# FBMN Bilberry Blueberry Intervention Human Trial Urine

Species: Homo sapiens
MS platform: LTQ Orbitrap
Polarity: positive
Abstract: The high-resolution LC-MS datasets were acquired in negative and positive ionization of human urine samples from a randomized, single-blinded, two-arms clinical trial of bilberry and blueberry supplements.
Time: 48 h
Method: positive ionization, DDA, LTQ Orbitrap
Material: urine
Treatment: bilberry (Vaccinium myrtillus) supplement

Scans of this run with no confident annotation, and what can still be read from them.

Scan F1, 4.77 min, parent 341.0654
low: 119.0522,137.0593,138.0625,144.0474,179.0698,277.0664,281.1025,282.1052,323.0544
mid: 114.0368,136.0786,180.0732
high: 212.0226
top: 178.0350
Tentatively Thujan-3-ol, CC(=O)NC(CSC(S)=NCCCC[S+](C)[O-])C(=O)O (C11H20N2O4S3, [M+H]+). Class: Carboxylic acids and derivatives. Confidence 0.50.
Candidates for C11H20N2O4S3 [M+H]+, with the chance of each: Thujan-3-ol, CC(=O)NC(CSC(S)=NCCCC[S+](C)[O-])C(=O)O, p=0.50; other, p=0.50
Peaks: 114.0368: C5H8NS+; 136.0786: C5H14NOS+; 178.0350: C6H12NOS2+; 179.0698: C10H11O3+; 212.0226: C6H14NOS3+

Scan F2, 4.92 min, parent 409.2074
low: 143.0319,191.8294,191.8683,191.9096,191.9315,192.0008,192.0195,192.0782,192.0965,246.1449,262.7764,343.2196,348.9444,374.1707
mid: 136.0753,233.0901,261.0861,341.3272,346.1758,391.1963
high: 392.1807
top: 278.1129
Ion C19H29N4O6+, likely [M+H]+ of C19H28N4O6; structure open. Confidence 0.82.
Candidates for C19H28N4O6 [M+H]+, with the chance of each: Tyr-Asn-Leu, CC(C)CC(NC(=O)C(CC(N)=O)NC(=O)C(N)Cc1ccc(O)cc1)C(=O)O, p=0.14; Asn-Tyr-Leu, CC(C)CC(NC(=O)C(Cc1ccc(O)cc1)NC(=O)C(N)CC(N)=O)C(=O)O, p=0.13; Tyr-Asn-Ile, CCC(C)C(NC(=O)C(CC(N)=O)NC(=O)C(N)Cc1ccc(O)cc1)C(=O)O, p=0.12; CC(C)CC(NC(=O)CNC(=O)CNC(=O)C(N)Cc1ccc(O)cc1)C(=O)O (in silico), p=0.03; other, p=0.58
Peaks: 136.0753: C8H10NO+; 261.0861: C13H13N2O4+; 278.1129: C13H16N3O4+; 346.1758: C18H24N3O4+ (CH5NO2 lost); 391.1963: C19H27N4O5+ (H2O lost); 392.1807: C19H26N3O6+ (NH3 lost)

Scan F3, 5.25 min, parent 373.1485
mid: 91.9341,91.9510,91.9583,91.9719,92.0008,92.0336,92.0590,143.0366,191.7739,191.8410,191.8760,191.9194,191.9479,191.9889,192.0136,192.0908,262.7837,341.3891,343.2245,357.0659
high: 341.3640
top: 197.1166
Ion formula probably C17H25O9+. Much of the strong signal is not assigned to this ion.

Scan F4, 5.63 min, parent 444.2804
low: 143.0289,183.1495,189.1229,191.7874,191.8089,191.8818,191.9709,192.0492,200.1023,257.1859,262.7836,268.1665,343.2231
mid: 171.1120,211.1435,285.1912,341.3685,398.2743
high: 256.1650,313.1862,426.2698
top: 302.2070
Ion C20H38N5O6+, likely [M+H]+ of C20H37N5O6; structure open. Confidence 0.74.
Peaks: 171.1120: C8H15N2O2+; 211.1435: C11H19N2O2+; 256.1650: C12H22N3O3+; 285.1912: C13H25N4O3+; 302.2070: C14H28N3O4+; 313.1862: C14H25N4O4+; 398.2743: C19H36N5O4+ (CH2O2 lost); 426.2698: C20H36N5O5+ (H2O lost)

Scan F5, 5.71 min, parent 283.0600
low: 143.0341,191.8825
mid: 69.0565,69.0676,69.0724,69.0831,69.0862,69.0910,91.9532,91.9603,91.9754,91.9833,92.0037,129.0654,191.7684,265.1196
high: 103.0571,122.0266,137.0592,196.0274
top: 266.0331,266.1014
Precursor loses NH3 to 266.0331. No formula scored well. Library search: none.

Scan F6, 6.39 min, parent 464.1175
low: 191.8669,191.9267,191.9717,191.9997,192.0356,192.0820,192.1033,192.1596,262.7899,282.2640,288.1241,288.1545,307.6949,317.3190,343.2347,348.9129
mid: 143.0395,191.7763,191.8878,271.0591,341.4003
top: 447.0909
Ion formula probably C21H22NO11+. Confidence 0.62.
Peaks: 271.0591: C15H11O5+; 447.0909: C21H19O11+ (NH3 lost)

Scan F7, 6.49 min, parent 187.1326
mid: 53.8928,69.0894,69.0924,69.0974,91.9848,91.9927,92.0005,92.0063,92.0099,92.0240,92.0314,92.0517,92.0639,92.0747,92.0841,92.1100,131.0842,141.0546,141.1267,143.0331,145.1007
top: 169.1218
Ion C10H19O3+, likely [M+H]+ of C10H18O3; structure open. Confidence 0.90.
Candidates for C10H18O3 [M+H]+, with the chance of each: 10-oxocapric acid, O=CCCCCCCCCC(=O)O, p=0.21; 1-hydroxy-7,7-dimethyloctane-4,5-dione, CC(C)(C)CC(=O)C(=O)CCCO, p=0.03; CC12CCC(CC1O)C(C)(CO)O2, p=0.03; other, p=0.73
Peaks: 141.1267: C9H17O+ (CH2O2 lost); 169.1218: C10H17O2+ (H2O lost)

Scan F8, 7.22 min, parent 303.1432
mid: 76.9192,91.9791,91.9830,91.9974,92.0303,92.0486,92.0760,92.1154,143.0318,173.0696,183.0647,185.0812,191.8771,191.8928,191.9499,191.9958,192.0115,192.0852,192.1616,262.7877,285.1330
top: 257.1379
Ion formula probably C14H23O7+. Confidence 0.66.
Peaks: 183.0647: C9H11O4+; 185.0812: C9H13O4+; 257.1379: C13H21O5+ (CH2O2 lost); 285.1330: C14H21O6+ (H2O lost)

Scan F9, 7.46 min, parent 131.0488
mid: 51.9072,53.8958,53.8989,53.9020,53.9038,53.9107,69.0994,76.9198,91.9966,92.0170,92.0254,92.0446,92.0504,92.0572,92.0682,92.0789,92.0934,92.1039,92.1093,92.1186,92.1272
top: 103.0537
Ion formula probably C9H7O+. Confidence 0.87.
Peaks: 92.0254: C6H4O+•; 103.0537: C8H7+ (CO lost)

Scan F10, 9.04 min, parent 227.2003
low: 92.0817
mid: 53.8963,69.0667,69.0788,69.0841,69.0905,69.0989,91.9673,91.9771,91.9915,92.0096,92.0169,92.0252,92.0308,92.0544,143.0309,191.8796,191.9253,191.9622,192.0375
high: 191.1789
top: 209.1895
Ion C14H27O2+, likely [M+H]+ of C14H26O2; structure open. Confidence 0.83.
Peaks: 191.1789: C14H23+ (2 H2O lost); 209.1895: C14H25O+ (H2O lost)

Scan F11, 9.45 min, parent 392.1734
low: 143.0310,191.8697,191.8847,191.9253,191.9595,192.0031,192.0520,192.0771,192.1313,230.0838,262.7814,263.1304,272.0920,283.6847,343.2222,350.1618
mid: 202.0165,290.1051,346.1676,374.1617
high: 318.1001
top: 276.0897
Precursor loses H2O to 374.1617. Ranked ion formulas (unconfirmed): C17H30NO7S+ 0.71; C20H27ClN3O3+ 0.29. If right, neutral C17H29NO7S, [M+H]+. Assuming C17H30NO7S+: fragment formulas: 374.1617 C17H28NO6S+, 346.1676 C16H28NO5S+, 318.1001 C13H20NO6S+, 290.1051 C12H20NO5S+, 276.0897 C11H18NO5S+, 202.0165 C7H8NO4S+. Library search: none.

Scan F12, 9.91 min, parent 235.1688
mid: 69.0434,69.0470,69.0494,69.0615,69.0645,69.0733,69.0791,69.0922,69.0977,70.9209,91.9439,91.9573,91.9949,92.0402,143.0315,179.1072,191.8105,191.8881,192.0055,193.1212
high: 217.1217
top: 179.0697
Ion formula probably C15H23O2+. Much of the strong signal is not assigned to this ion.
